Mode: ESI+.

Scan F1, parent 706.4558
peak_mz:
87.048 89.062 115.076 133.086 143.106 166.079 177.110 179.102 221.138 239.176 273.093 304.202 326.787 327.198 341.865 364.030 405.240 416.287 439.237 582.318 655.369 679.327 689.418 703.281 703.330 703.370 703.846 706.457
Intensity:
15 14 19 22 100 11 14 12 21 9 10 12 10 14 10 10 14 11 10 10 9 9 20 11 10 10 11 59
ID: Tentative composition C32H68NO15+. This scan alone may not settle the call. RT = 267 s

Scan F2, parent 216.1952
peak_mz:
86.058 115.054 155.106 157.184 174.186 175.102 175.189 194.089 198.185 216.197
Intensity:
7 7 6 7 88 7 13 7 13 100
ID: Composition C12H26NO2+; not identified further. This scan alone may not settle the call. RT = 269 s

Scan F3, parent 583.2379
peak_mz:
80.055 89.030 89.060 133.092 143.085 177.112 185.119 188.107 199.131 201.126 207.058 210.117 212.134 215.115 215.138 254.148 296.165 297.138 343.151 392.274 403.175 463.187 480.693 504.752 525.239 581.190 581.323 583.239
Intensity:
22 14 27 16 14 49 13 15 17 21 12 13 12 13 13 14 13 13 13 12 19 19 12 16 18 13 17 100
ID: Tentative composition C28H39O13+. This scan alone may not settle the call. Much of the strong signal is not assigned to this ion. RT = 271 s

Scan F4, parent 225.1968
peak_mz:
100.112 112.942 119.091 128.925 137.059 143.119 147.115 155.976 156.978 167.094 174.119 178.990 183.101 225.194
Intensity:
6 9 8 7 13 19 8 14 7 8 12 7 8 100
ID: Tentative composition C13H25N2O+. RT = 272 s

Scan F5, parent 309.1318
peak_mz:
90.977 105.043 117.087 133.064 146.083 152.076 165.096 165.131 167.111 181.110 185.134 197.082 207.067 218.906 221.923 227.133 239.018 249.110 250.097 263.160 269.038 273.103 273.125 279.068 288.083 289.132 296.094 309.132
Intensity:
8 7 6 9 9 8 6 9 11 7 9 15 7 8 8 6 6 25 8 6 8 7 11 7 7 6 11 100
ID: Tentative composition C14H22NaO6+. This scan alone may not settle the call. RT = 272 s

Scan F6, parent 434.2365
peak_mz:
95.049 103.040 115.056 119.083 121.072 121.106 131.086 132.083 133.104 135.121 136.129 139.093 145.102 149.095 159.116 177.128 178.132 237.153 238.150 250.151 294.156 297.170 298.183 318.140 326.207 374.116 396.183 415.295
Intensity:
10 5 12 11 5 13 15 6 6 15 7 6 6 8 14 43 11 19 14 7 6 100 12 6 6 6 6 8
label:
[C6H7O+] - - - - - [C10H11+] - - - - - [C11H13+] [C10H13O+] [C12H15+] [C12H17O+] - - - - [C12H24NO7+] [C16H25O5+] - - - - - -
ID: Tentative composition C20H36NO9+. This scan alone may not settle the call. (p = 0.81). RT = 273 s

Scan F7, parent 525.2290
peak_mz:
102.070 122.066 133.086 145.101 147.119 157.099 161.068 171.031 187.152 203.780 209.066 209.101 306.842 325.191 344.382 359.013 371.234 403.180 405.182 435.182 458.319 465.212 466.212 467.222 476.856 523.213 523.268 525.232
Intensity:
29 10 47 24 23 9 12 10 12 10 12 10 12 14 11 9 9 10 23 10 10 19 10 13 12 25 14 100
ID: Tentative composition C24H38NaO11+. This scan alone may not settle the call. RT = 275 s

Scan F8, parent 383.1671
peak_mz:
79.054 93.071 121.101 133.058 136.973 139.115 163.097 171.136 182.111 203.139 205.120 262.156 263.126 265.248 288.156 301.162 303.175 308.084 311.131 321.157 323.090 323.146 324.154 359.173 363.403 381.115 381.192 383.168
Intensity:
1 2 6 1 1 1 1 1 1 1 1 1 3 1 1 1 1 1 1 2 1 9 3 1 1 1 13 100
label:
[C6H7+] [C7H9+] [C9H13+] - - - [C7H15O4+] - - - [C11H18NaO2+] - - - - - - - - - - [C15H24NaO6+ (C2H4O2 lost)] - - - - - [C17H28NaO8+ precursor]
ID: Tentative composition C17H28NaO8+. This scan alone may not settle the call. (p = 0.81). RT = 277 s

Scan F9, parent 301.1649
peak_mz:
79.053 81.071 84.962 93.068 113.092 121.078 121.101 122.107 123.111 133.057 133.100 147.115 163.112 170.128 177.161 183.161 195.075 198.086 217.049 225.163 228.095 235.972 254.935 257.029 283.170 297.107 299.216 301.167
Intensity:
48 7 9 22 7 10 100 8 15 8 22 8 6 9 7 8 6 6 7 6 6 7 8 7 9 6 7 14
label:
- - - - - - [C9H13+] - - - - - [C11H15O+] - - - - - - - - - - - - - - [C15H25O6+ precursor]
ID: Composition C15H25O6+; not identified further. This scan alone may not settle the call. (p = 0.94). RT = 277 s

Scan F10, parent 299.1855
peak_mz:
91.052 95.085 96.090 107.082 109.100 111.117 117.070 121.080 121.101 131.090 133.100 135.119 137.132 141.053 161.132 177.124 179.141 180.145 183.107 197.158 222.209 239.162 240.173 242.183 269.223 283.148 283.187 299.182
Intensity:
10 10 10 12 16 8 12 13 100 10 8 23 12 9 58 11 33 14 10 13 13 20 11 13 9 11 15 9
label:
- [C7H11+] - - [C8H13+] [C8H15+] [C9H9+] - [C9H13+] - - - [C10H17+] - [C12H17+] - - - - - - - - - - - - [C16H27O5+ precursor]
ID: Likely formula C16H26O5 ([M+H]+, ion C16H27O5+). (p = 0.78). RT = 280 s.
Structure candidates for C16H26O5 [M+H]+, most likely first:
COC1OC(OC(C)=O)C23OCCC2C(C)CCC3C1C: 0.20
CC(=O)OCCCC(=O)C1(C)CC(OC(C)=O)CC1(C)C: 0.10
CC1(C)OC2CCC3(C)OC(=O)OCC3C2(C)CCC1O: 0.05
other: 0.65

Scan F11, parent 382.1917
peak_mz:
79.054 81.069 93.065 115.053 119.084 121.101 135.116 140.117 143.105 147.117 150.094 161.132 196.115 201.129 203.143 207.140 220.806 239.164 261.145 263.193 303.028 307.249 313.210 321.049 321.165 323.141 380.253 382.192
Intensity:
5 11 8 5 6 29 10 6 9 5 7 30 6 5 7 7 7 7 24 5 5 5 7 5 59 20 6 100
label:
[C6H7+] [C6H9+] [C2H9N2O2+] [C9H7+] - [C9H13+] [C10H15+] - - - - [C12H17+] - [C11H18FO2+] - - - - [C14H19N3O2+•] - - - - - - [C19H18FN3O+•] - [C22H25FN3O2+ precursor]
ID: Tentative composition C22H25FN3O2+. This scan alone may not settle the call. (p = 0.78). RT = 280 s.
Structure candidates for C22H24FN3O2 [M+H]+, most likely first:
Benperidol, O=C(CCCN1CCC(n2c(=O)[nH]c3ccccc32)CC1)c1ccc(F)cc1: 0.16
other: 0.84

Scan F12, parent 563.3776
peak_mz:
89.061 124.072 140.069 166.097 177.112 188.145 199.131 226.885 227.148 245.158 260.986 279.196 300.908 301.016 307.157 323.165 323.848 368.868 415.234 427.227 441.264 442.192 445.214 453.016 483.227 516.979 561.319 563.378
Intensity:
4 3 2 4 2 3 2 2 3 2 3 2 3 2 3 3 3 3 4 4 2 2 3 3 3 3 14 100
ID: Composition C27H56NaO10+; not identified further. Another ion of the same compound would help confirm this. RT = 281 s

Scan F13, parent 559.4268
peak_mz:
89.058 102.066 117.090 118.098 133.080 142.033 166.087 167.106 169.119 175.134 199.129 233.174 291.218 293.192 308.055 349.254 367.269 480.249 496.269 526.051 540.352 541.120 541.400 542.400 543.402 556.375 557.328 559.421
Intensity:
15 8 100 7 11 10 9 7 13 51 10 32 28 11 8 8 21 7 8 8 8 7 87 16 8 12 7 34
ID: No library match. No confident formula. Neutral losses: NH3 to 542.400. RT = 282 s

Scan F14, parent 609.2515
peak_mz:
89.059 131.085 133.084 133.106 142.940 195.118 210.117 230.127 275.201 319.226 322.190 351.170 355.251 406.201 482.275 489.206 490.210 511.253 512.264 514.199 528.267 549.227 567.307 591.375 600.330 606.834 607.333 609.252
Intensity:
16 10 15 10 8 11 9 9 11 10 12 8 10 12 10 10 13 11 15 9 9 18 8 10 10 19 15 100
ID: Tentative composition C28H42NaO13+. This scan alone may not settle the call. RT = 282 s

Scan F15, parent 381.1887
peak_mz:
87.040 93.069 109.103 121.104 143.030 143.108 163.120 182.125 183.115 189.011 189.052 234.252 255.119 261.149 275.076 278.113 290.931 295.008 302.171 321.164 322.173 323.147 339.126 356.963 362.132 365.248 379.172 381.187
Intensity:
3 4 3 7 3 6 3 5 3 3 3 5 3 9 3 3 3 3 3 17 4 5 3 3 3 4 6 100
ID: Tentative composition C18H30NaO7+. RT = 283 s

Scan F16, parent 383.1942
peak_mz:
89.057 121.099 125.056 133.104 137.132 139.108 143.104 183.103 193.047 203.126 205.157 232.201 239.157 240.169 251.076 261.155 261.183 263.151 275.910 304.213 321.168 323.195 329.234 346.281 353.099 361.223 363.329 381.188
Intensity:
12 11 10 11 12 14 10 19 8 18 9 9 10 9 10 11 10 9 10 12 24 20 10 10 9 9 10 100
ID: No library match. No confident formula. Low-mass fragments fit 137.132 C10H17+. RT = 284 s

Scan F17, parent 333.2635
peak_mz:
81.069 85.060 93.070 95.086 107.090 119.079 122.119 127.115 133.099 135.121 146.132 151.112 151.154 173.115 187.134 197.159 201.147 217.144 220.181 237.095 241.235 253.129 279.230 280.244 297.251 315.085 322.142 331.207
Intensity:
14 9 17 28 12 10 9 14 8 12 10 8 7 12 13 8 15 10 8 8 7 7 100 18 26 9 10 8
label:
[C6H9+] - [C7H9+] [C7H11+] - - - - - - - [C10H15O+] - - - - [C11H21O3+] [C11H21O4+] - - - - [C18H31O2+ (3 H2O lost)] - - - - -
ID: Likely formula C18H36O5 ([M+H]+, ion C18H37O5+). Likely class: Fatty Acyls. (p = 0.77). RT = 284 s

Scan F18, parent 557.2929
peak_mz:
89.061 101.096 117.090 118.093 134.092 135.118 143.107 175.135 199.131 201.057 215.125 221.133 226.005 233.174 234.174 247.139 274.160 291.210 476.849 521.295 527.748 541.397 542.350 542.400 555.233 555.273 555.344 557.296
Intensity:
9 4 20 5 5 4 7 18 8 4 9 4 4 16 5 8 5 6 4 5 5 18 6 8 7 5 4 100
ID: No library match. No confident formula. Low-mass fragments fit 143.107 C8H15O2+. RT = 285 s

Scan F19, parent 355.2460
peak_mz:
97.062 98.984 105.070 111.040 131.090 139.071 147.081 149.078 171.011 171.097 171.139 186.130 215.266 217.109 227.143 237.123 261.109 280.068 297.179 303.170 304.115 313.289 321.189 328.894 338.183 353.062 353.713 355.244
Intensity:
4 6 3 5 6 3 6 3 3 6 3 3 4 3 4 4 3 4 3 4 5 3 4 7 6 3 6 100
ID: Tentative composition C18H36NaO5+. Another ion of the same compound would help confirm this. RT = 285 s

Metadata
Organism: Homo sapiens
Mass spectrometer: maXis
Study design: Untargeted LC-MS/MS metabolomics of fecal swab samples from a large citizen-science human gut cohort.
Sample: clinical group: healthy; material: feces; extract: 90% ethanol, resuspended in 50% methanol
Data set: AmericanGut3K dataset
